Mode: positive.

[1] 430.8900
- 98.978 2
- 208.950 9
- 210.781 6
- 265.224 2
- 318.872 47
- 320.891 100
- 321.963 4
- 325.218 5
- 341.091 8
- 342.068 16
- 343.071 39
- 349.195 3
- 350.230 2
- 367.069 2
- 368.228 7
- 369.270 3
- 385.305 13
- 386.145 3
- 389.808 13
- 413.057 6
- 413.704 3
Reads as inorganic or metal-containing ion. This scan alone may not settle the call. Estimated probability 0.75. It comes off at 2.0 min.

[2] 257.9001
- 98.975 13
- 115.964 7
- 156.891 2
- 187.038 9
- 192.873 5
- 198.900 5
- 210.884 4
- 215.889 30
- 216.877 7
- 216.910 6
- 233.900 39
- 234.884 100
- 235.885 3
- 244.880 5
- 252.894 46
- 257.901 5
Reads as inorganic or metal-containing ion. Estimated probability 0.80. It comes off at 1.3 min.

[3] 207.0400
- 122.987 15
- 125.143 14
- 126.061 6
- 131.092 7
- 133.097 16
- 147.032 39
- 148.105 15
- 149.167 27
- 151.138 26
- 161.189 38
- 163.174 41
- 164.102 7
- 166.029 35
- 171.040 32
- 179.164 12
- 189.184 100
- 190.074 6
No confident match or formula. It comes off at 1.6 min.

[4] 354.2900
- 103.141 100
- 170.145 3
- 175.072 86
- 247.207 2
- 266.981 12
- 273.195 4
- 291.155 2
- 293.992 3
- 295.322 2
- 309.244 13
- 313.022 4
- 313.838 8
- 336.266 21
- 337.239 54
Reads as siloxane background ion. This scan alone may not settle the call. Estimated probability 0.93. It comes off at 2.6 min.

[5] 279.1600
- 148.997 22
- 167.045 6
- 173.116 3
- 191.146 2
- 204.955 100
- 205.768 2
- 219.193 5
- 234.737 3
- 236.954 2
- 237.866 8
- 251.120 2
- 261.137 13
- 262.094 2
Tentative composition C16H23O4+. This scan alone may not settle the call. Much of the strong signal is not assigned to this ion. It comes off at 1.6 min.

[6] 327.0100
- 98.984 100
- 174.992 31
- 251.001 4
Tentative composition C9H19Cl3O4P+. Estimated probability 0.80. It comes off at 2.4 min.
Candidates for C9H18Cl3O4P [M+H]+, with the chance of each: 0.39 Tris(2-chloropropyl) phosphate, CC(Cl)COP(=O)(OCC(C)Cl)OCC(C)Cl; 0.17 Tris(1-chloro-2-propyl)phosphate, CC(CCl)OP(=O)(OC(C)CCl)OC(C)CCl; 0.06 bis(1-chloropropan-2-yl) 2-chloropropyl phosphate, CC(Cl)COP(=O)(OC(C)CCl)OC(C)CCl; 0.04 1-chloropropan-2-yl bis(2-chloropropyl) phosphate, CC(Cl)COP(=O)(OCC(C)Cl)OC(C)CCl; 0.04 Tris(3-chloropropyl) phosphate, O=P(OCCCCl)(OCCCCl)OCCCCl; 0.30 other

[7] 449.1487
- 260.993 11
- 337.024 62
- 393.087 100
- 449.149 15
Tentative composition C19H31O8P2+. This scan alone may not settle the call. Estimated probability 0.71. It comes off at 2.9 min.
Candidates for C19H30O8P2 [M+H]+, with the chance of each: 0.32 CC(C)(C)c1ccc(OP2(=O)OCC3(COP(=O)(O)OC3)CO2)c(C(C)(C)C)c1; 0.68 other
Annotated peaks: 260.993 = C5H11O8P2+; 337.024 = C11H15O8P2+; 393.087 = C15H23O8P2+ (loss of C4H8); 449.149 = C19H31O8P2+ (precursor)

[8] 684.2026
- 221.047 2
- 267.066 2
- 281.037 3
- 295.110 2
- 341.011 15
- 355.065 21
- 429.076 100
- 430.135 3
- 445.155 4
Reads as siloxane background ion. This scan alone may not settle the call. Estimated probability 0.93. It comes off at 1.6 min.

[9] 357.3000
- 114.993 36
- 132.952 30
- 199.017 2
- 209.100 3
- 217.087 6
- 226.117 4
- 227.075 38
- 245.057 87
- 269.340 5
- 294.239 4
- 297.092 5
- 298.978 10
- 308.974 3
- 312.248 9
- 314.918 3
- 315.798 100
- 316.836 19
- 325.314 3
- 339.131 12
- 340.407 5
Tentative composition C21H41O4+. This scan alone may not settle the call. Much of the strong signal is not assigned to this ion. It comes off at 1.9 min.

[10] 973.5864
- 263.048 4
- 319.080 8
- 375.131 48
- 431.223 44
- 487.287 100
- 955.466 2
C58H87O8P2+; most likely C29H43O4P as [2M+H]+. No structure assigned. This ion alone may not settle the call. Estimated probability 0.75. It comes off at 3.0 min.
Annotated peaks: 431.223 = C28H31O4+

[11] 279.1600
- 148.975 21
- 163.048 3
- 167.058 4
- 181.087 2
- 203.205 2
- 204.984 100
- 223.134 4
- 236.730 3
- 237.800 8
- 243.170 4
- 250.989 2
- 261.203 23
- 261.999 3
Tentative composition C16H23O4+. This scan alone may not settle the call. Much of the strong signal is not assigned to this ion. It comes off at 2.7 min.

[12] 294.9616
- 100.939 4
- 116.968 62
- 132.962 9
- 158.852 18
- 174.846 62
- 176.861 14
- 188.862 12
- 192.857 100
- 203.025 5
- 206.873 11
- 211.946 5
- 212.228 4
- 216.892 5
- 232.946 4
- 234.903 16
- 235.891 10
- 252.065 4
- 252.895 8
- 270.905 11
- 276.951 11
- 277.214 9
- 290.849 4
Reads as inorganic or metal-containing ion. Estimated probability 0.80. It comes off at 2.7 min.

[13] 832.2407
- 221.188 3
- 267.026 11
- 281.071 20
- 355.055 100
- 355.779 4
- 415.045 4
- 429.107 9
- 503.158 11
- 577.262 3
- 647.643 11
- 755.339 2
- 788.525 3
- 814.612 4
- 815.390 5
Reads as siloxane background ion. This scan alone may not settle the call. Estimated probability 0.93. It comes off at 2.0 min.

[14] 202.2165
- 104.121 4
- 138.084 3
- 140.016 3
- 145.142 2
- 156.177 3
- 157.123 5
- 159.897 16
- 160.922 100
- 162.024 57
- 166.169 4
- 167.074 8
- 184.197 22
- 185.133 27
Tentative composition C12H28NO+. Much of the strong signal is not assigned to this ion. It comes off at 2.5 min.

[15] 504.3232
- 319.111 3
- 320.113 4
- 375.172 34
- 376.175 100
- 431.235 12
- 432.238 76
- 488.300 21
Composition C29H47NO4P+; not identified further. This ion alone may not settle the call. Much of the strong signal is not assigned to this ion. It comes off at 2.8 min.

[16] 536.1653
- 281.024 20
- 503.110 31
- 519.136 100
Reads as siloxane background ion. This scan alone may not settle the call. Estimated probability 0.93. It comes off at 2.2 min.

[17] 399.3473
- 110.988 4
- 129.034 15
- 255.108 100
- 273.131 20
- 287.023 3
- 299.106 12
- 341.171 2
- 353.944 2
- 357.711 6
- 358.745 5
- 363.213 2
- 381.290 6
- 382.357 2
Tentative composition C24H47O4+. This scan alone may not settle the call. Much of the strong signal is not assigned to this ion. It comes off at 2.1 min.

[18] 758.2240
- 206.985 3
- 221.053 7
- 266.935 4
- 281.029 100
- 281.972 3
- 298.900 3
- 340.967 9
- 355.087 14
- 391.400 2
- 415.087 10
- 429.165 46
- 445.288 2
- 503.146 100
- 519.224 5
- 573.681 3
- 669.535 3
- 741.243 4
Reads as siloxane background ion. This scan alone may not settle the call. Estimated probability 0.93. It comes off at 1.9 min.

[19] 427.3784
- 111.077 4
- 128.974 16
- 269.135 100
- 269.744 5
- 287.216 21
Composition C26H51O4+; not identified further. This scan alone may not settle the call. Much of the strong signal is not assigned to this ion. It comes off at 1.8 min.

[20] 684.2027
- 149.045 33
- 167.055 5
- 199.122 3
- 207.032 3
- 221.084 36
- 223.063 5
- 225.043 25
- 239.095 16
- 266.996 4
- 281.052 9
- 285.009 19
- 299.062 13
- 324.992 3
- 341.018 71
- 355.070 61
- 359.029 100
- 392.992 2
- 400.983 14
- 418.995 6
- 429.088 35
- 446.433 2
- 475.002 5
Reads as siloxane background ion. Estimated probability 0.95. It comes off at 2.7 min.

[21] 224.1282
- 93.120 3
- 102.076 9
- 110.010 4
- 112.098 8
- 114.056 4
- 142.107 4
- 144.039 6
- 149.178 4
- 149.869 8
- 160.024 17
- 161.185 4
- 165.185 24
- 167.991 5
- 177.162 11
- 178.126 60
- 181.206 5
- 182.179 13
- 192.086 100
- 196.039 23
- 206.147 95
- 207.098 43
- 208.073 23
Tentative composition C12H18NO3+. Much of the strong signal is not assigned to this ion. It comes off at 2.7 min.

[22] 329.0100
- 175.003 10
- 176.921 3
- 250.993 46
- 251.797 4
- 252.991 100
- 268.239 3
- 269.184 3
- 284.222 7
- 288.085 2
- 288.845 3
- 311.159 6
Ranked ion formulas (unconfirmed): C11H10ClN4O4S+ (44% of fragment height). It comes off at 1.4 min.

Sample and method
Organism or sample type: Mus musculus
Acquired on: LTQ Orbitrap Velos
Preparation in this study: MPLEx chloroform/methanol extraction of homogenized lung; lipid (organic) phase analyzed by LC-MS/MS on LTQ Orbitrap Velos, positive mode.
Sample metadata: method: lipidomics LC-MS/MS positive mode, LTQ Orbitrap Velos; time: 1 days; material: lung
Data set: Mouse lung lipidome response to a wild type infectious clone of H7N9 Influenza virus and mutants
